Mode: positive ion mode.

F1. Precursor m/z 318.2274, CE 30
99.0440;100 [C5H7O2+]
97.0648;69 [C6H9O+]
115.0755;39 [C6H11O2+]
157.0859;36 [C8H13O3+]
150.0555;27 [C8H8NO2+]
101.0595;27 [C5H9O2+]
130.0664;26
109.1009;24 [C8H13+]
194.8549;21
240.0413;21
-> Tentative composition C16H32NO5+. The spectrum may be mixed. Retention time: 1728 s.

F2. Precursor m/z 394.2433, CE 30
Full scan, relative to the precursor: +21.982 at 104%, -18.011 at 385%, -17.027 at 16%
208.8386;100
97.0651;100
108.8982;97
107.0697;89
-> Tentative composition C18H36NO8+. Another ion of the same compound would help confirm this. Much of the strong signal is not assigned to this ion. Retention time: 1726 s.

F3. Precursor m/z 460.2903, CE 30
88.1120;100 [C5H14N+]
59.0604;54
119.0857;52 [C9H11+]
62.9738;39
-> Tentative composition C23H42NO8+. This scan alone may not settle the call. The spectrum may be mixed. Retention time: 1726 s.

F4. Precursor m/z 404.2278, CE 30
88.1121;100 [C5H14N+]
97.0650;39 [C6H9O+]
99.0445;30 [C5H7O2+]
169.0861;29 [C9H13O3+]
123.0799;29 [C8H11O+]
309.2025;23
-> Tentative composition C19H34NO8+. This scan alone may not settle the call. The spectrum may be mixed. Retention time: 1729 s.

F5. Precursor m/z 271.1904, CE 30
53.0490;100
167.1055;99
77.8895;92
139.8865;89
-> Tentative composition C15H27O4+. This scan alone may not settle the call. Much of the strong signal is not assigned to this ion. The spectrum may be mixed. Retention time: 1730 s.

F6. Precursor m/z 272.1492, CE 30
167.1068;100 [C10H15O2+]
111.0441;81 [C6H7O2+]
209.1186;37
163.1894;36
255.1217;34 [C13H19O5+ (NH3 lost)]
-> Tentative composition C13H22NO5+. The spectrum may be mixed. Retention time: 1729 s.

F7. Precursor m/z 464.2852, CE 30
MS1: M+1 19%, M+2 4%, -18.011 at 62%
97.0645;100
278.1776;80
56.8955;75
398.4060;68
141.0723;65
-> Tentative composition C22H42NO9+. This scan alone may not settle the call. Much of the strong signal is not assigned to this ion. Retention time: 1729 s.

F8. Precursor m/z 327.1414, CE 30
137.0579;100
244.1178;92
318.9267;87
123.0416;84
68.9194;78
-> Tentative composition C14H24NaO7+. Another ion of the same compound would help confirm this. The spectrum may be mixed. Retention time: 1730 s.

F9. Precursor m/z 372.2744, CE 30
88.1120;100 [C5H14N+]
169.0874;24 [C12H11N+•]
159.8843;22
346.9463;21
71.9518;20
-> Tentative composition C20H38NO5+. This scan alone may not settle the call. The spectrum may be mixed. Retention time: 1728 s.

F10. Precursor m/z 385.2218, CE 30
97.0644;100 [C6H9O+]
88.1126;66
102.0673;52
-> Tentative composition C20H33O7+. This scan alone may not settle the call. The spectrum may be mixed. Retention time: 1728 s.
Ranked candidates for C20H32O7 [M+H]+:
4% Blumeaene K, (rel)-, CC1=C2C(=O)C(C(C)C)CC(OC(=O)C(C)(O)C(C)O)C(C)(O)C2(O)CC1
3% COCC(C)(COC(=O)C1CCOC(C)C1)COC(=O)C1CCC2OC2C1
3% C=CC(=O)CCCOC(=O)COC(=O)CCCCCOC(=O)C(C)(C)CC
90% not listed

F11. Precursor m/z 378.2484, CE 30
97.0649;100 [C6H9O+]
99.0441;85 [C5H7O2+]
57.0334;77 [C3H5O+]
74.0965;76
123.0802;73 [C8H11O+]
113.0598;66 [C6H9O2+]
55.0542;58 [C4H7+]
115.0745;53 [C6H11O2+]
141.0914;42 [C8H13O2+]
184.9935;41
-> Tentative composition C18H36NO7+. The spectrum may be mixed. Retention time: 1728 s.

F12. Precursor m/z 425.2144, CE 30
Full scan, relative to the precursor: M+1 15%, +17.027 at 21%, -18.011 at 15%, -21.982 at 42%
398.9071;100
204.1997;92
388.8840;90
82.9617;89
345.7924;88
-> Tentative composition C20H34NaO8+. Another ion of the same compound would help confirm this. Much of the strong signal is not assigned to this ion. Retention time: 1730 s.

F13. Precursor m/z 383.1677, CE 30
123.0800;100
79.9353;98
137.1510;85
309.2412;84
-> Tentative composition C17H28NaO8+. Another ion of the same compound would help confirm this. The spectrum may be mixed. Retention time: 1727 s.

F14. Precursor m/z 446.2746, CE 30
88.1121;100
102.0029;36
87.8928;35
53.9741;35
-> Tentative composition C22H40NO8+. This scan alone may not settle the call. Much of the strong signal is not assigned to this ion. The spectrum may be mixed. Retention time: 1728 s.

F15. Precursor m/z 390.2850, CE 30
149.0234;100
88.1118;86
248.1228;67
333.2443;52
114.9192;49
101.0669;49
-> Tentative composition C20H40NO6+. This scan alone may not settle the call. The spectrum may be mixed. Retention time: 1730 s.

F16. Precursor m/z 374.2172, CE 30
88.1121;100 [C5H14N+]
74.0966;43 [C4H12N+]
113.0592;37 [C6H9O2+]
71.9796;36
365.9738;34
260.9287;33
77.0010;31
-> Tentative composition C18H32NO7+. This scan alone may not settle the call. The spectrum may be mixed. Retention time: 1728 s.

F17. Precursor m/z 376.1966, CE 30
88.1120;100 [C5H14N+]
99.0438;86 [C5H7O2+]
113.0594;71 [C6H9O2+]
97.0652;51 [C6H9O+]
74.0964;49 [C4H12N+]
111.0799;47 [C7H11O+]
63.9763;40
83.0143;39
112.0829;38
-> Tentative composition C17H30NO8+. The spectrum may be mixed. Retention time: 1730 s.

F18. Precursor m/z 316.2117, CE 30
111.0440;100 [C6H7O2+]
88.1125;88 [C5H14N+]
316.2118;71 [precursor]
216.1214;55
113.0597;52 [C6H9O2+]
69.0982;51
54.0854;51
-> Tentative composition C16H30NO5+. This scan alone may not settle the call. The spectrum may be mixed. Retention time: 1726 s.

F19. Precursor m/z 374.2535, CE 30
74.0965;100 [C4H12N+]
88.1122;75 [C5H14N+]
59.0603;64
153.0919;61
111.0804;52 [C7H11O+]
98.0598;49 [C5H8NO+]
87.1213;45
230.2730;42
-> Tentative composition C19H36NO6+. This scan alone may not settle the call. The spectrum may be mixed. Retention time: 1726 s.

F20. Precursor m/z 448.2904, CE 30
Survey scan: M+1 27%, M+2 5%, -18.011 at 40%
88.1119;100 [C5H14N+]
97.0649;25 [C6H9O+]
99.0443;23 [C5H7O2+]
123.0799;19 [C8H11O+]
346.2515;18
74.0964;15 [C4H12N+]
72.9341;14
56.9415;14
-> Tentative composition C22H42NO8+. Retention time: 1729 s.

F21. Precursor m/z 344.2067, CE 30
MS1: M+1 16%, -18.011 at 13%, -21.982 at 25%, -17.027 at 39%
88.1119;100 [C5H14N+]
188.0379;29
158.1297;29
74.0963;25 [C4H12N+]
136.9720;24
-> Tentative composition C17H30NO6+. Another ion of the same compound would help confirm this. Retention time: 1727 s.

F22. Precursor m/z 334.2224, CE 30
113.0596;100 [C6H9O2+]
97.0647;69 [C6H9O+]
101.0598;54 [C5H9O2+]
131.0713;41
115.0752;39 [C6H11O2+]
99.0437;32 [C5H7O2+]
111.0807;32 [C7H11O+]
69.0703;30 [C5H9+]
95.0858;25 [C7H11+]
59.0492;24 [C3H7O+]
234.8092;22
98.0786;22
-> C16H32NO6+; most likely C16H28O6 as [M+NH4]+. No structure assigned. The spectrum may be mixed. Retention time: 1729 s.

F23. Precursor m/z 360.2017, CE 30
88.1120;100 [C5H14N+]
74.0961;65 [C4H12N+]
121.1023;49
99.0443;44 [C5H7O2+]
100.9733;39
123.0802;33 [C8H11O+]
-> Tentative composition C17H30NO7+. The spectrum may be mixed. Retention time: 1728 s.

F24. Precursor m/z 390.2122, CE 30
99.0437;100 [C5H7O2+]
88.1121;99 [C5H14N+]
97.0644;84 [C6H9O+]
169.0868;70
-> Tentative composition C18H32NO8+. This scan alone may not settle the call. The spectrum may be mixed. Retention time: 1727 s.

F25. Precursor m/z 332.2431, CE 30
88.1121;100 [C5H14N+]
101.0597;61 [C5H9O2+]
184.0082;50
111.0439;48 [C6H7O2+]
-> Tentative composition C17H34NO5+. This scan alone may not settle the call. The spectrum may be mixed. Retention time: 1730 s.

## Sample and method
Source: Caenorhabditis elegans
MS platform: Thermo Orbitrap ID-X Tribrid
Method: positive mode lipidomics, C18
Material: whole worms (day 1 adults)
Genotype: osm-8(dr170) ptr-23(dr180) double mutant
Time: day 1 adult
Medium: NGM plates with OP50, 51 mM NaCl
Run details: chromatography: Reversed phase; Thermo Accucore Vanquish C18+ UHPLC (100 x 2.1mm, 1.5um)
Data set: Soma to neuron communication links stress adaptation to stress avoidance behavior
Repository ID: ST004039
